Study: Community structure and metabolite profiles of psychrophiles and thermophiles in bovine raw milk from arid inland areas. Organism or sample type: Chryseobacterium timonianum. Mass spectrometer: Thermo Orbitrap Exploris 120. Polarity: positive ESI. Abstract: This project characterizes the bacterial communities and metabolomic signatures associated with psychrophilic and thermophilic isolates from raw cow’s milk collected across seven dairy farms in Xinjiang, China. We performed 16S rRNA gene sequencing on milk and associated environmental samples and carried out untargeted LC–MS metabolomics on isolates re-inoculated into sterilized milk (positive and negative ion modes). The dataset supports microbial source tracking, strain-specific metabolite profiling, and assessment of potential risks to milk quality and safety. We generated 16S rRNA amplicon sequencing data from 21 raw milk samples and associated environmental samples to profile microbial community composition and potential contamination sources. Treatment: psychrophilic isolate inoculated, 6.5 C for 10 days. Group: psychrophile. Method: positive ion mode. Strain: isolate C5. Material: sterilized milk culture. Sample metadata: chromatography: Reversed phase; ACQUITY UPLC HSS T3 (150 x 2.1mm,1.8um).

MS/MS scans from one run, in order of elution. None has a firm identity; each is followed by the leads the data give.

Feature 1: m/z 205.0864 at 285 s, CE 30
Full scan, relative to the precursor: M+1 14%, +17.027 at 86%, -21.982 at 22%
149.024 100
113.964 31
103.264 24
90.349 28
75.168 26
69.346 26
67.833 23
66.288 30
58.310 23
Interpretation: The ion is C12H13O3+. A better scan would help confirm this. Some main peaks are unassigned, so the spectrum may be mixed.

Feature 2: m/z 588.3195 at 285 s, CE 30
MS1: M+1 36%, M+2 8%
515.266 3
457.245 4 C24H33N4O5+
412.184 3
384.193 4 C21H26N3O4+
198.128 4
188.127 8
187.124 100 C12H15N2+
170.061 28 C11H8NO+
144.081 4
84.045 3
Interpretation: Likely formula C33H41N5O5 ([M+H]+, ion C33H42N5O5+). Likely class: Carboxylic acids and derivatives. (p = 0.90).
Chance of each structure for C33H41N5O5 [M+H]+: COc1ccc2cc1C=CNC(=O)C(CC(C)C)NC(=O)C1C(CCN1C(=O)C(Cc1c[nH]c3ccccc13)N(C)C)O2 0.07 | CCC(C)C1NC(=O)C2C(CCN2C(=O)C(Cc2c[nH]c3ccccc23)N(C)C)Oc2ccc(OC)c(c2)C=CNC1=O 0.05 | other 0.88

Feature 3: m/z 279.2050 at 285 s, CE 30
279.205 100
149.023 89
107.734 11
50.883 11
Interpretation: The ion is C14H28N2NaO2+. This ion alone may not settle the call. The spectrum may be mixed.
